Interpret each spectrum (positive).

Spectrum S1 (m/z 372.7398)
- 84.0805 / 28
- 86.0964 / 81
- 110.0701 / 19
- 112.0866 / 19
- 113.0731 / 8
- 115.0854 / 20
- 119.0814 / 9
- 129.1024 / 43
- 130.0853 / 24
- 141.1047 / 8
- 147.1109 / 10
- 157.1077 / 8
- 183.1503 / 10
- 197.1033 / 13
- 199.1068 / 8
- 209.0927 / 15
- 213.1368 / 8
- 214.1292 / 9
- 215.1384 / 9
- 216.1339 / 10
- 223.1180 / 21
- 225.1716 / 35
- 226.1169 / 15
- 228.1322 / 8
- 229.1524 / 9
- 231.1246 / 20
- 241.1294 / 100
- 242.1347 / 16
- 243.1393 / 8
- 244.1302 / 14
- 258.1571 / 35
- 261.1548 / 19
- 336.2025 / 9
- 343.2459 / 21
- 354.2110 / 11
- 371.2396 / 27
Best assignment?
Low-mass fragments fit 157.1077 C6H13N4O+, 129.1024 C6H13N2O+, 119.0814 C4H11N2O2+, 112.0866 C5H10N3+, 110.0701 C5H8N3+, 86.0964 C5H12N+, 84.0805 C5H10N+. Possible markers: 110.0701 (histidine immonium), 86.0964 (leucine or isoleucine immonium), 84.0805 (lysine or pipecolate immonium). Elutes at 0.4 min.

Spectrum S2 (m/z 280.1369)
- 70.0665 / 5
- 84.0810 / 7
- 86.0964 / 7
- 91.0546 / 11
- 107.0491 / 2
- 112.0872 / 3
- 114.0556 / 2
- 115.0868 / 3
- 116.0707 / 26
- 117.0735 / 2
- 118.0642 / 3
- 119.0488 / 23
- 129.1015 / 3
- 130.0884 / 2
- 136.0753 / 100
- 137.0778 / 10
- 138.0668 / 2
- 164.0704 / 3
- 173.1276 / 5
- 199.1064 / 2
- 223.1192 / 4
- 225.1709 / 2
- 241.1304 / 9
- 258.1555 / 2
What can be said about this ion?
Likely tyrosyl-proline, NC(Cc1ccc(O)cc1)C(=O)N1CCCC1C(=O)O or a close isomer (C14H18N2O4, [M+H]+). Likely class: Carboxylic acids and derivatives. The selected precursor is its M+1 isotope peak. Elutes at 0.7 min.

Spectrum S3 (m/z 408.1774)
- 70.0660 / 12 [C4H8N+]
- 91.0550 / 3
- 110.0695 / 5
- 119.0468 / 5
- 130.0449 / 3
- 136.0758 / 44 [C8H10NO+]
- 137.0776 / 3
- 147.0442 / 5 [C9H7O2+]
- 148.0591 / 6
- 233.1290 / 6 [C13H17N2O2+]
- 245.1134 / 100 [C10H17N2O5+]
- 246.1172 / 14
- 261.1259 / 3
- 408.1835 / 3
Which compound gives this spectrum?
Likely Tyr-Pro-Glu, NC(Cc1ccc(O)cc1)C(=O)N1CCCC1C(=O)NC(CCC(=O)O)C(=O)O or a close isomer (C19H25N3O7, [M+H]+). Likely class: Polypeptides. Elutes at 0.7 min.
Candidates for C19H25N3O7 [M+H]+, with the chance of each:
  Tyr-Pro-Glu, NC(Cc1ccc(O)cc1)C(=O)N1CCCC1C(=O)NC(CCC(=O)O)C(=O)O 76%
  none of these 24%

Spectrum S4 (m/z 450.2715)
- 72.0815 / 7 [C4H10N+]
- 84.0802 / 9 [C5H10N+]
- 120.0812 / 53 [C8H10N+]
- 121.0814 / 6
- 129.1017 / 21 [C6H13N2O+]
- 130.0849 / 15
- 130.1051 / 7
- 147.1130 / 23 [C6H15N2O2+]
- 186.1223 / 22 [C8H16N3O2+]
- 187.1066 / 6 [C8H15N2O3+]
- 204.1326 / 100
- 205.1331 / 10
- 219.1490 / 24 [C13H19N2O+]
- 220.1518 / 7
- 247.1465 / 9 [C19H19+]
- 304.1667 / 5
- 351.2029 / 60 [C17H27N4O4+]
- 352.2059 / 8
- 450.2700 / 34 [C22H36N5O5+ (precursor)]
What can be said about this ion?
Ion C22H36N5O5+, likely [M+H]+ of C22H35N5O5; structure open. Likely class: Polypeptides. Elutes at 0.8 min.
Candidates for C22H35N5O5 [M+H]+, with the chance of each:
  CC(C)C(N)C(=O)NC(Cc1ccccc1)C(=O)NCC(=O)NC(CCCCN)C(=O)O (in silico) 22%
  none of these 78%

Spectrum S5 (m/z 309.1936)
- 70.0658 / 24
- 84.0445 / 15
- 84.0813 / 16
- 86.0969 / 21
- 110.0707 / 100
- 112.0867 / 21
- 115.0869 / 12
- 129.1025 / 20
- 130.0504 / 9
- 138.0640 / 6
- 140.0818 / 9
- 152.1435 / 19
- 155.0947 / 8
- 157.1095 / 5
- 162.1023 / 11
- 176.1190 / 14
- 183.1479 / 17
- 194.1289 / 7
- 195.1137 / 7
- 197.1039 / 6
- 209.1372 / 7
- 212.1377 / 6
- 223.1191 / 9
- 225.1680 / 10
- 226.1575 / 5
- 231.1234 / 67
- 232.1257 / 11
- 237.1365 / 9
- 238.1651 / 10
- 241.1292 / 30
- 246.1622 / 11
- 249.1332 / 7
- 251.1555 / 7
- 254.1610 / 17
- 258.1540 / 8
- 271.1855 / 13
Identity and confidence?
Low-mass fragments fit 152.1435 C10H18N+, 130.0504 C5H8NO3+, 129.1025 C6H13N2O+, 115.0869 C5H11N2O+, 110.0707 C5H8N3+, 86.0969 C5H12N+, 84.0813 C5H10N+, 84.0445 C4H6NO+, 70.0658 C4H8N+. Possible markers: 110.0707 (histidine immonium), 86.0969 (leucine or isoleucine immonium), 84.0813 (lysine or pipecolate immonium). Elutes at 0.8 min.

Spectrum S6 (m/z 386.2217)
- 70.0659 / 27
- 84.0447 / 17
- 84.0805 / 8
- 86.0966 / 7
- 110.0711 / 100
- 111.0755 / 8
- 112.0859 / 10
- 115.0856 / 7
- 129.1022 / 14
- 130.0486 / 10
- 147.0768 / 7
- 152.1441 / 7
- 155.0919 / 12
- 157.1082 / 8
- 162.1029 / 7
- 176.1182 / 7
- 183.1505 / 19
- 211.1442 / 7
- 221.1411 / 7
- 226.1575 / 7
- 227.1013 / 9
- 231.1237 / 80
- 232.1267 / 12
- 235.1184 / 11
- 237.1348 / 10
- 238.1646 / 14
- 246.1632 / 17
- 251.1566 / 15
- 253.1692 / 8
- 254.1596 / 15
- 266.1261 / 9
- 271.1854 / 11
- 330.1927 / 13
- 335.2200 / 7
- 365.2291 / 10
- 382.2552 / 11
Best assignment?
Low-mass fragments fit 155.0919 C6H11N4O+, 129.1022 C6H13N2O+, 115.0856 C5H11N2O+, 112.0859 C5H10N3+, 86.0966 C5H12N+, 84.0805 C5H10N+, 84.0447 C4H6NO+, 70.0659 C4H8N+. Possible markers: 84.0447 (glutamate or glutamine fragment), 70.0659 (proline immonium). Elutes at 0.8 min.

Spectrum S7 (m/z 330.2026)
- 70.0663 / 17
- 86.0964 / 6 [C5H12N+]
- 98.0596 / 2
- 116.0696 / 3
- 120.0660 / 3
- 129.0986 / 2
- 130.0483 / 2
- 149.0597 / 6 [C9H9O2+]
- 183.1471 / 5
- 199.1057 / 3
- 211.1452 / 3
- 217.1176 / 100 [C9H17N2O4+]
- 218.1193 / 17
- 231.1240 / 3
- 232.1221 / 2
Which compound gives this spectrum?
Ion C15H28N3O5+, likely [M+H]+ of C15H27N3O5; structure open. Likely class: Carboxylic acids and derivatives. Elutes at 0.9 min.
Candidates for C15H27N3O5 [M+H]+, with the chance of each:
  Ile-Pro-Thr, CCC(C)C(N)C(=O)N1CCCC1C(=O)NC(C(=O)O)C(C)O 23%
  none of these 77%

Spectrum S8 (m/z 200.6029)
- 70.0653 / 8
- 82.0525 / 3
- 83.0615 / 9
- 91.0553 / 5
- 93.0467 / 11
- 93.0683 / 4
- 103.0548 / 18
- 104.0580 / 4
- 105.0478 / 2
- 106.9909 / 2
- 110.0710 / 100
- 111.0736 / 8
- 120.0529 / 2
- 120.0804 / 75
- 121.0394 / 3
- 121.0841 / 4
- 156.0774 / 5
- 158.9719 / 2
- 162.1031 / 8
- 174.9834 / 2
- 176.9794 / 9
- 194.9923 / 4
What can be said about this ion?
Unassigned. Elutes at 1.1 min.

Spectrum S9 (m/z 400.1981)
- 70.0666 / 8
- 72.0803 / 5 [C4H10N+]
- 83.0597 / 4 [C4H7N2+]
- 86.0973 / 7
- 93.0455 / 5 [C5H5N2+]
- 110.0710 / 100 [C5H8N3+]
- 111.0743 / 6
- 129.1021 / 18 [C6H13N2O+]
- 133.0599 / 30 [C4H9N2O3+]
- 143.1175 / 3
- 157.0966 / 3
- 162.0998 / 3
- 166.0861 / 3
- 171.1122 / 14 [C8H15N2O2+]
- 207.1253 / 4
- 215.1020 / 2
- 217.1116 / 5
- 232.1291 / 3
- 235.1187 / 37 [C11H15N4O2+]
- 236.1201 / 4
- 263.1384 / 41 [C14H19N2O3+]
- 264.1411 / 6
- 289.1490 / 3
- 336.1832 / 7 [C19H22N5O+]
- 346.1663 / 3
- 364.1764 / 34 [C20H22N5O2+]
- 365.1799 / 7
- 382.1869 / 15 [C20H24N5O3+]
- 383.1929 / 2
Which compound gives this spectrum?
[M+H]+ of C20H25N5O4; a weak lead is NC(Cc1cnc[nH]1)C(=O)N1CCCC1C(=O)NC(Cc1ccccc1)C(=O)O or something close to it. Likely class: Polypeptides. Elutes at 1.1 min.
Candidates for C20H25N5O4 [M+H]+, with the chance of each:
  NC(Cc1cnc[nH]1)C(=O)N1CCCC1C(=O)NC(Cc1ccccc1)C(=O)O 58%
  none of these 42%

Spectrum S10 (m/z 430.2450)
- 70.0659 / 17 [C4H8N+]
- 84.0815 / 14 [C5H10N+]
- 129.1031 / 12
- 188.0677 / 13
- 205.0980 / 11 [C11H13N2O2+]
- 208.1454 / 5
- 209.1276 / 8 [C11H17N2O2+]
- 226.1550 / 18 [C11H20N3O2+]
- 256.1440 / 5 [C15H18N3O+]
- 302.1492 / 100 [C16H20N3O3+]
- 303.1512 / 17
- 412.2371 / 7
- 430.2456 / 12 [C22H32N5O4+ (precursor)]
Which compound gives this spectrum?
Likely NCCCCC(N)C(=O)N1CCCC1C(=O)NC(Cc1c[nH]c2ccccc12)C(=O)O or a close isomer (C22H31N5O4, [M+H]+). Likely class: Carboxylic acids and derivatives. Elutes at 1.3 min.
Candidates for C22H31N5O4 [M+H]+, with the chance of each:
  NCCCCC(N)C(=O)N1CCCC1C(=O)NC(Cc1c[nH]c2ccccc12)C(=O)O 74%
  none of these 26%

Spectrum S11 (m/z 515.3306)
- 110.0688 / 7
- 112.0874 / 5 [C5H10N3+]
- 141.0993 / 5
- 147.0776 / 7
- 155.1131 / 6
- 158.0947 / 5
- 175.1198 / 22
- 200.1362 / 29
- 227.0906 / 5 [C11H15O5+]
- 228.1358 / 15
- 231.1237 / 7 [C12H15N4O+]
- 244.1270 / 11 [C8H16N6O3+•]
- 271.1786 / 14
- 272.1823 / 5
- 365.2310 / 7
- 394.2561 / 7 [C18H32N7O3+]
- 498.2990 / 13
- 499.3103 / 5 [C22H41N7O6+•]
- 515.3298 / 100 [C22H43N8O6+ (precursor)]
Which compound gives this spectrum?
Ion C22H43N8O6+, likely [M+H]+ of C22H42N8O6; structure open. Likely class: Polypeptides. Elutes at 2.0 min.

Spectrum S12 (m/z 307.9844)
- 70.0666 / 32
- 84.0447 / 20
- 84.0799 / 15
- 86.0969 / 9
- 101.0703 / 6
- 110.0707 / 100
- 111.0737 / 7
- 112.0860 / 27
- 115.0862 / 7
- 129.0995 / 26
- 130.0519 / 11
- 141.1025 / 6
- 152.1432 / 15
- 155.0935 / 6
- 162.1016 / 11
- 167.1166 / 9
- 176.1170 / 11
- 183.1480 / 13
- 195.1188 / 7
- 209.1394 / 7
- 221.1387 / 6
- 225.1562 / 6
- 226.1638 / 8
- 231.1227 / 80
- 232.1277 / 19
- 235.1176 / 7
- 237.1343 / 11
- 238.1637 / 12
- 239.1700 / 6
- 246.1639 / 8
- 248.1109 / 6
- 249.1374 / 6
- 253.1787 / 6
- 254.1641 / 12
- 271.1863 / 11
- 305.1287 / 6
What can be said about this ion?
Low-mass fragments fit 101.0703 C4H9N2O+, 86.0969 C5H12N+, 84.0799 C5H10N+, 84.0447 C4H6NO+. Possible markers: 84.0799 (lysine or pipecolate immonium), 84.0447 (glutamate or glutamine fragment). Elutes at 2.8 min.

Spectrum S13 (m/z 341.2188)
- 70.0666 / 36
- 84.0458 / 5
- 84.0813 / 28 [C5H10N+]
- 86.0965 / 25 [C5H12N+]
- 98.0595 / 7 [C5H8NO+]
- 101.0804 / 5
- 102.0539 / 9 [C4H8NO2+]
- 110.0719 / 7 [C5H8N3+]
- 115.0864 / 32 [C5H11N2O+]
- 128.0733 / 5
- 129.0663 / 9 [C5H9N2O2+]
- 129.1013 / 41 [C6H13N2O+]
- 130.0823 / 22
- 147.1128 / 16 [C6H15N2O2+]
- 169.1339 / 100 [C9H17N2O+]
- 170.1353 / 12
- 195.1142 / 16
- 197.1295 / 28
- 198.1243 / 46
- 199.1073 / 5 [C9H15N2O3+]
- 199.1281 / 5
- 226.1181 / 85 [C10H16N3O3+]
- 239.1499 / 20 [C11H19N4O2+]
- 240.1369 / 17 [C14H16N4+•]
- 241.1195 / 5
- 244.1314 / 6
- 257.1586 / 56
- 258.1440 / 81 [C11H20N3O4+]
- 259.1459 / 16
- 275.1705 / 29 [C11H23N4O4+]
- 279.1245 / 5
- 303.1410 / 7
- 309.1962 / 9
- 337.1863 / 28
- 338.1879 / 6
What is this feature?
Ion C16H29N4O4+, likely [M+H]+ of C16H28N4O4; structure open. Elutes at 2.9 min.

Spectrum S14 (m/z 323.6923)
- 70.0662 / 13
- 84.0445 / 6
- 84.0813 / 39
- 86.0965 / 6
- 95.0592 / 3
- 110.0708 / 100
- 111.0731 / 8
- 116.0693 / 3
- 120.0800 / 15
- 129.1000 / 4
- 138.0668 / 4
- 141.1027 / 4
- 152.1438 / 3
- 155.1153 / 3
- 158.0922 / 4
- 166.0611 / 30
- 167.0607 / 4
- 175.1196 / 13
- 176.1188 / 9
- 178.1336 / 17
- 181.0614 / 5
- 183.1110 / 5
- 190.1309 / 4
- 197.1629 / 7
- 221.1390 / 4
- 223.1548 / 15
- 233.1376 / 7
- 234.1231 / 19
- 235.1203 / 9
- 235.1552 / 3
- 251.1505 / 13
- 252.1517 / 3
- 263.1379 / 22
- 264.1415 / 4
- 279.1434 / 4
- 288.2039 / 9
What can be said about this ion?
Low-mass fragments fit 120.0800 C8H10N+, 110.0708 C5H8N3+, 86.0965 C5H12N+, 84.0813 C5H10N+, 84.0445 C4H6NO+. Possible markers: 120.0800 (phenylalanine immonium), 110.0708 (histidine immonium), 84.0813 (lysine or pipecolate immonium). Elutes at 2.9 min.

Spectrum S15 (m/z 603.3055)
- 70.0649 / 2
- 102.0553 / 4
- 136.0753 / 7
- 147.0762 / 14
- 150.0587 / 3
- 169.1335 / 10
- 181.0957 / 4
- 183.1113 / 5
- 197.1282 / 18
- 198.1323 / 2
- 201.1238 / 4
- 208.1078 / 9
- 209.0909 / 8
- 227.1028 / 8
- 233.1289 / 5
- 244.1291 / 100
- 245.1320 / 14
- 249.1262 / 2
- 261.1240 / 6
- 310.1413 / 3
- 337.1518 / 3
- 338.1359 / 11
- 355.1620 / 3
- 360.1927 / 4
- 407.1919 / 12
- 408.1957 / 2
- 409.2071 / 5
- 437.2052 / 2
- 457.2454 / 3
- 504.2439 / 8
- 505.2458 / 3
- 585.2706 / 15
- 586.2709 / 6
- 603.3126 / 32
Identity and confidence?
Low-mass fragments fit 169.1335 C9H17N2O+, 147.0762 C5H11N2O3+. Elutes at 3.0 min.

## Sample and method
Source given for the study: food fermentation metagenome
Mass spectrometer: maXis
Preparation in this study: Standard ethanol extraction; C18 reversed-phase UHPLC on a Bruker maXis Impact, positive polarity LC-MS/MS.
This injection: extract: ethanol; material: gouda cheese; food category: Cheese_NFS; method: C18 RP-UHPLC, positive, maXis Impact
Project: GFOP - Food - Plate7 cheese
